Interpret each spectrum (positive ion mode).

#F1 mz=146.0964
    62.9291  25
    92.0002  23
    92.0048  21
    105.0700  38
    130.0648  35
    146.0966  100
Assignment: Peaks explained: 130.0648 C9H8N+, 105.0700 C8H9+. Best ion formula, uncertain: C10H12N+. (p = 0.90) The spectrum may be mixed. RT = 79 s Collision energy 53.

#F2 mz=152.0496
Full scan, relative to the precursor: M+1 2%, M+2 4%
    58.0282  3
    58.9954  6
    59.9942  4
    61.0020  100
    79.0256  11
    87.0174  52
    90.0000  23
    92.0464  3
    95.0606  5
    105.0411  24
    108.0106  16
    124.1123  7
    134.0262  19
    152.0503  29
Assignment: No confident match or formula. RT = 220 s Collision energy 53.

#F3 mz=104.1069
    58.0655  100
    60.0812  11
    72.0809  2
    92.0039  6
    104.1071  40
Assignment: Neutral losses: C2H6O to 58.0655. Tentatively Choline, C[N+](C)(C)CCO or a related isomer (C5H14NO, [M]+). Class: Organonitrogen compounds. (p = 0.62) The spectrum may be mixed. RT = 331 s Collision energy 53.
Chance of each structure for C5H14NO [M]+: Choline, C[N+](C)(C)CCO: 0.46 | not listed: 0.54

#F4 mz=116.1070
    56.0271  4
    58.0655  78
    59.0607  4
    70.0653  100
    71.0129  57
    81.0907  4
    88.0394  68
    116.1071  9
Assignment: Neutral losses: C2H6O to 70.0653. Composition C6H14NO+; not identified further. A better scan would help confirm this. (p = 0.97) The spectrum may be mixed. RT = 446 s Collision energy 53.

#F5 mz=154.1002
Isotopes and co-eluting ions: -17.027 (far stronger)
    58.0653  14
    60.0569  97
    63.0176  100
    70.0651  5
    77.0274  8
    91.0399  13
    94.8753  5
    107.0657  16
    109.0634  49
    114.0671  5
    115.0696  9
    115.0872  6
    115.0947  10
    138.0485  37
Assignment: No confident match or formula. RT = 569 s Collision energy 53.

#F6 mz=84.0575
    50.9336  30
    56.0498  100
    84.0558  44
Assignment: C3H6N3+; most likely C3H5N3 as [M+H]+. No structure assigned. The spectrum may be mixed. RT = 735 s Collision energy 53.

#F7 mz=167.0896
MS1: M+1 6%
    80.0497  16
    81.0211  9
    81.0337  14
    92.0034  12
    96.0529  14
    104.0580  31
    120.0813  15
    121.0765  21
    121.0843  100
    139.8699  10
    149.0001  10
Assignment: Neutral losses: CH2O2 to 121.0843. Composition C9H12NO2+; not identified further. The selected precursor is its M+1 isotope peak. RT = 738 s Collision energy 53.

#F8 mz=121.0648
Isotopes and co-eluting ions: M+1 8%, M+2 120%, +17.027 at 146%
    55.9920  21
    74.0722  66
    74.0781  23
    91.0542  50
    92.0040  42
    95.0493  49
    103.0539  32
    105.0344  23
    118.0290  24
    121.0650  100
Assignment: Neutral losses: H2O to 103.0539, CH2O to 91.0542. Fragment formulas: 105.0344 C7H5O+, 103.0539 C8H7+, 95.0493 C6H7O+, 91.0542 C7H7+. Best ion formula, uncertain: C8H9O+. RT = 745 s Collision energy 53.

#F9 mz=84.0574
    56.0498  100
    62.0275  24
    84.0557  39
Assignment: Best ion formula, uncertain: C3H6N3+. The spectrum may be mixed. RT = 767 s Collision energy 53.

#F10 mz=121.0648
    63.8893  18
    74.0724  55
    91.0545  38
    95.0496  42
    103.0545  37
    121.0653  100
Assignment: Neutral losses: H2O to 103.0545, CH2O to 91.0545. Main product ions: 103.0545 C8H7+, 95.0496 C6H7O+, 91.0545 C7H7+. Composition C8H9O+; not identified further. (p = 1.00) The spectrum may be mixed. RT = 851 s Collision energy 53.

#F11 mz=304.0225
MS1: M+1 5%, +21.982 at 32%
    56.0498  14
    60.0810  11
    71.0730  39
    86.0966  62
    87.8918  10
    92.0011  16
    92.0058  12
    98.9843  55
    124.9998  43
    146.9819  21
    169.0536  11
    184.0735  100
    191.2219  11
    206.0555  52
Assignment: Low-mass fragments fit 86.0966 C5H12N+, 60.0810 C3H10N+, 56.0498 C3H6N+. RT = 900 s Collision energy 53.

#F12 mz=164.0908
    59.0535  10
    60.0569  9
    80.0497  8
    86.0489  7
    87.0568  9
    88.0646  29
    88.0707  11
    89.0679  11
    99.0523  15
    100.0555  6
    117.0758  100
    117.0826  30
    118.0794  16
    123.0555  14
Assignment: Unassigned. The spectrum may be mixed. RT = 970 s Collision energy 53.

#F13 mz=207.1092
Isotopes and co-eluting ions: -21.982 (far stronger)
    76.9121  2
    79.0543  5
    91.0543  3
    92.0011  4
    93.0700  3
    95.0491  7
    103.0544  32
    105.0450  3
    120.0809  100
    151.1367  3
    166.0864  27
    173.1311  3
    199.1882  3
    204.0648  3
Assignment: Low-mass fragments fit 95.0491 C6H7O+. RT = 990 s Collision energy 53.

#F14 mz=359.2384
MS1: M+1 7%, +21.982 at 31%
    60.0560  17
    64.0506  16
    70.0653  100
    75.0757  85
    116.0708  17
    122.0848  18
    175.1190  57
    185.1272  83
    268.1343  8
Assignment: Low-mass fragments fit 116.0708 C5H10NO2+, 70.0653 C4H8N+. Often a marker: 70.0653 (proline immonium); isomers are possible. RT = 993 s Collision energy 53.

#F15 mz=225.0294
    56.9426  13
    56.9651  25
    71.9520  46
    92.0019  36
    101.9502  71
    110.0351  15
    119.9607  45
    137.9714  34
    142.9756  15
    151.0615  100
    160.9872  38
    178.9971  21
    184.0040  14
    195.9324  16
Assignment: Likely inorganic or metal-containing ion. (p = 0.80) The spectrum may be mixed. RT = 1215 s Collision energy 53.

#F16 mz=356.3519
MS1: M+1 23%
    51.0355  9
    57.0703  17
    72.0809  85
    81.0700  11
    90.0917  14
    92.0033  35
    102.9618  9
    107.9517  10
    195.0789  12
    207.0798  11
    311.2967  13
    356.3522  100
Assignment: C22H46NO2+; most likely C22H45NO2 as [M+H]+. No structure assigned. Class: Fatty Acyls. A better scan would help confirm this. (p = 0.93). RT = 1215 s Collision energy 53.
Chance of each structure for C22H45NO2 [M+H]+: 2-(dimethylamino)ethyl octadecanoate, CCCCCCCCCCCCCCCCCC(=O)OCCN(C)C: 0.26 | 1-(dimethylamino)ethyl octadecanoate, CCCCCCCCCCCCCCCCCC(=O)OC(C)N(C)C: 0.04 | not listed: 0.70

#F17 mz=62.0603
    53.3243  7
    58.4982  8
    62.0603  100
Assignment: Best ion formula, uncertain: C2H8NO+. Possibly formed in the source. RT = 1285 s Collision energy 53.

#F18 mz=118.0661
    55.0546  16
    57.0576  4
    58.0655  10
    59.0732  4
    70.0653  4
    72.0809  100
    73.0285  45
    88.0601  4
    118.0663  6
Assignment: Not annotated. The spectrum may be mixed. RT = 1298 s Collision energy 53.

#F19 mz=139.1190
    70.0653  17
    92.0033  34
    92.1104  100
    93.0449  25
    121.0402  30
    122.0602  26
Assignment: No annotation. RT = 1391 s Collision energy 53.

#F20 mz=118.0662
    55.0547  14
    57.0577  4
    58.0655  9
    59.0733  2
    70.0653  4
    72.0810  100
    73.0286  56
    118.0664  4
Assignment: No annotation. The spectrum may be mixed. RT = 1465 s Collision energy 53.

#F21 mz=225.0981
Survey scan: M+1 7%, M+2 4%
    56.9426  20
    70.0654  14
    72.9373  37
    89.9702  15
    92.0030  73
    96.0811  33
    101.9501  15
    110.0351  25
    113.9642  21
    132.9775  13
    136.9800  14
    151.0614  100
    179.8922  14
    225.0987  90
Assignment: Best ion formula, uncertain: C9H13N4O3+. This spectrum alone may not be enough to confirm it. RT = 1529 s Collision energy 53.

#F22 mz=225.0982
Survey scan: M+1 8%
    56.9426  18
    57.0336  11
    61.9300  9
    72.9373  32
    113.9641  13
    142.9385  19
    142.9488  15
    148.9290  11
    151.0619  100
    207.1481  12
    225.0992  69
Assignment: Fragment formulas: 151.0619 C6H7N4O+, 57.0336 C3H5O+. C9H13N4O3+; most likely C9H12N4O3 as [M+H]+. No structure assigned. RT = 1574 s Collision energy 53.

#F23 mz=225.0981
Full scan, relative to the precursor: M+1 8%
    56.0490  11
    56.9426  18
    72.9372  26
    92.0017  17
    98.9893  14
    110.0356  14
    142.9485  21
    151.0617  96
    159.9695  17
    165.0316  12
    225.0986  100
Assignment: Peaks explained: 151.0617 C6H7N4O+, 110.0356 C4H4N3O+, 56.0490 C3H6N+. C9H13N4O3+; most likely C9H12N4O3 as [M+H]+. No structure assigned. RT = 1596 s Collision energy 53.

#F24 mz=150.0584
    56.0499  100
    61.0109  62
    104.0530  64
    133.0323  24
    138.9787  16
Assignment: Neutral losses: NH3 to 133.0323, CH2O2 to 104.0530. Low-mass fragments fit 56.0499 C3H6N+. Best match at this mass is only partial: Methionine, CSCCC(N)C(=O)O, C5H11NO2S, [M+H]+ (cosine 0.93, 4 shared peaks). RT = 1609 s Collision energy 53.

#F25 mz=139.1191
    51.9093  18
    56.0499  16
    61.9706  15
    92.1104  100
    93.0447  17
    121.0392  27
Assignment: Unassigned. RT = 1638 s Collision energy 53.

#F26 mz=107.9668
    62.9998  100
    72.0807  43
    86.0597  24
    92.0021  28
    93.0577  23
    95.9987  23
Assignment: Unassigned. RT = 1699 s Collision energy 53.

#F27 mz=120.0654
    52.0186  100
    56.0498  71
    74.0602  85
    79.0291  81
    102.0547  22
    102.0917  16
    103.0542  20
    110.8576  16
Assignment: Neutral losses: CH2O2 to 74.0602, CH2O2 + H2O to 56.0498. Fragments: 102.0547 C4H8NO2+, 74.0602 C3H8NO+, 56.0498 C3H6N+, 52.0186 C3H2N+. Tentatively threonine, CC(O)C(N)C(=O)O or a related isomer (C4H9NO3, [M+H]+). Class: Carboxylic acids and derivatives. (p = 0.54) The spectrum may be mixed. RT = 1744 s Collision energy 53.
Chance of each structure for C4H9NO3 [M+H]+: threonine, CC(O)C(N)C(=O)O: 0.31 | O=C(O)CNCCO: 0.10 | Homoserine, NC(CCO)C(=O)O: 0.07 | not listed: 0.52

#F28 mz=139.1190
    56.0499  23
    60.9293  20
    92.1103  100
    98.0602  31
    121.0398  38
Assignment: Unknown. RT = 1795 s Collision energy 53.

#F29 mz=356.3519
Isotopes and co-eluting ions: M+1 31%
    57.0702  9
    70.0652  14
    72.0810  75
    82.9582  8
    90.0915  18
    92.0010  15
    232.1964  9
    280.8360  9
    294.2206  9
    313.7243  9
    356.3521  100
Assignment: Assigned ions: 90.0915 C4H12NO+, 72.0810 C4H10N+, 70.0652 C4H8N+, 57.0702 C4H9+. C22H46NO2+; most likely C22H45NO2 as [M+H]+. No structure assigned. (p = 0.88). RT = 1980 s Collision energy 53.
Chance of each structure for C22H45NO2 [M+H]+: 2-(dimethylamino)ethyl octadecanoate, CCCCCCCCCCCCCCCCCC(=O)OCCN(C)C: 0.21 | not listed: 0.79

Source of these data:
MS platform: Thermo Q Exactive Orbitrap
Study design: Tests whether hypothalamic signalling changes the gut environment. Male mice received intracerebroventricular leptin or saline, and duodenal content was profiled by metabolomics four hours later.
Run type: pooled QC
Sample: treatment group: Quality Control; chromatography: HILIC; Merck SeQuant ZIC-HILIC (150 x 2.1 mm, 5 µm); sample source: Quality Control; material: Duodenum
Dataset: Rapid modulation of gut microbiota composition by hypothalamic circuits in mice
